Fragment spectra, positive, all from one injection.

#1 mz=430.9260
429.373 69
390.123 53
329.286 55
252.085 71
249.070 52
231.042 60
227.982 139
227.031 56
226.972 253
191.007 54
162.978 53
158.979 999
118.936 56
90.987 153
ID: Likely inorganic or metal-containing ion. A better scan would help confirm this. It comes off at 11.0 min.

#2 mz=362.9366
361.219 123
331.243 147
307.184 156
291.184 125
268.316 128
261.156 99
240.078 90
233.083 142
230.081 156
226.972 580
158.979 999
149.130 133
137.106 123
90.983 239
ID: Likely inorganic or metal-containing ion. A better scan would help confirm this. It comes off at 11.0 min.

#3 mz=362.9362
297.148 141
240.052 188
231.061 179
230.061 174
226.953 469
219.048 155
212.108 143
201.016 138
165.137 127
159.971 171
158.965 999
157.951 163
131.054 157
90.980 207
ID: Likely inorganic or metal-containing ion. A better scan would help confirm this. It comes off at 10.5 min.

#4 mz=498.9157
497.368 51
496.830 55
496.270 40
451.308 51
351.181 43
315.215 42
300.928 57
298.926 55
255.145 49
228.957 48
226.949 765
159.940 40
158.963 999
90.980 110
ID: Likely inorganic or metal-containing ion. It comes off at 10.0 min.

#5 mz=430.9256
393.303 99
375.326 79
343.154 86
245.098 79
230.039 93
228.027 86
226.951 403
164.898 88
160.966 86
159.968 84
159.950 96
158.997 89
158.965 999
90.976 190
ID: Likely inorganic or metal-containing ion. A better scan would help confirm this. It comes off at 10.4 min.

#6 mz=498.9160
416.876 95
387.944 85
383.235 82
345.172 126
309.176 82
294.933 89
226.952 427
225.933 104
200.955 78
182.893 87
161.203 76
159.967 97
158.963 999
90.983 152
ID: Likely inorganic or metal-containing ion. A better scan would help confirm this. It comes off at 9.4 min.

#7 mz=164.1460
164.143 332 precursor
150.125 90
149.121 394
148.111 130 C10H14N+ loss of CH4
147.102 112
135.102 999
134.140 103
134.095 458 C9H12N+ loss of C2H6
123.101 152
121.097 101
120.080 337 C8H10N+ loss of C3H8
106.906 119
106.070 108
104.046 119
ID: Likely formula C11H17N ([M+H]+, ion C11H18N+). It comes off at 9.2 min.

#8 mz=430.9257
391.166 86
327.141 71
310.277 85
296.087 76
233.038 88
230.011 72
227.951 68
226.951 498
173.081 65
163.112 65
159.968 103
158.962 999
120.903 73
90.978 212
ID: Likely inorganic or metal-containing ion. It comes off at 9.9 min.

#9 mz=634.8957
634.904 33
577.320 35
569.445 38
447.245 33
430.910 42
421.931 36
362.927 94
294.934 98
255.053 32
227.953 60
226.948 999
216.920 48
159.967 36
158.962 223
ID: Likely inorganic or metal-containing ion. It comes off at 9.8 min.

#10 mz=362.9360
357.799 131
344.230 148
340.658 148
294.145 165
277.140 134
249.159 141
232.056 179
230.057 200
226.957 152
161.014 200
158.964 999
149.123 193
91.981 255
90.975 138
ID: Likely inorganic or metal-containing ion. A better scan would help confirm this. It comes off at 9.9 min.

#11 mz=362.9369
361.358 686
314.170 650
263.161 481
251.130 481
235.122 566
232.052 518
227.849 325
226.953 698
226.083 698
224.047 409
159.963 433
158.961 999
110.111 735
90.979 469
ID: Likely inorganic or metal-containing ion. A better scan would help confirm this. It comes off at 9.4 min.

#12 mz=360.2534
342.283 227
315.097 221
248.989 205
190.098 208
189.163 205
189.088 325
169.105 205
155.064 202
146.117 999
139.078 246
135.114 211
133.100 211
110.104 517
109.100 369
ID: Best ion formula, uncertain: C22H34NO3+. Much of the strong signal is not assigned to this ion. It comes off at 5.1 min.

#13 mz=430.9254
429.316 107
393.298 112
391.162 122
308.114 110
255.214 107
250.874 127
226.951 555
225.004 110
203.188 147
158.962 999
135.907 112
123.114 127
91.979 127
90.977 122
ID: Likely inorganic or metal-containing ion. A better scan would help confirm this. It comes off at 9.4 min.

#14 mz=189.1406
187.129 95
161.116 157
160.120 118
158.093 174
150.125 157
149.847 59
149.118 585
145.074 142 C9H9N2+ loss of C3H8
135.104 174
134.095 999 C9H12N+ loss of C3H5N
131.075 154
108.094 168
106.907 160
106.016 139
ID: Best ion formula, uncertain: C12H17N2+. A better scan would help confirm this. It comes off at 9.6 min.
Candidates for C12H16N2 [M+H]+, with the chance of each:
  2-(N,2,4,6-tetramethylanilino)acetonitrile, Cc1cc(C)c(N(C)CC#N)c(C)c1, p=0.22
  none of these, p=0.78

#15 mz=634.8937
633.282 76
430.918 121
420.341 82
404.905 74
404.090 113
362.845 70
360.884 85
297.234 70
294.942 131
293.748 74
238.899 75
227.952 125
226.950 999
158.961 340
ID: Likely inorganic or metal-containing ion. A better scan would help confirm this. It comes off at 9.2 min.

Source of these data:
Source given for the study: Scleractinia
Instrument: maXis
Preparation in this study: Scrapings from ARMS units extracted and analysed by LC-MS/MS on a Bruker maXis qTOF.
Material: ARMS unit scrapings
Setting: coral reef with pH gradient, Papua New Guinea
Method: maXis qTOF LC-MS
Study: Papua New Guinea pH gradient ARMS
Keywords: marine, coral, ARMS
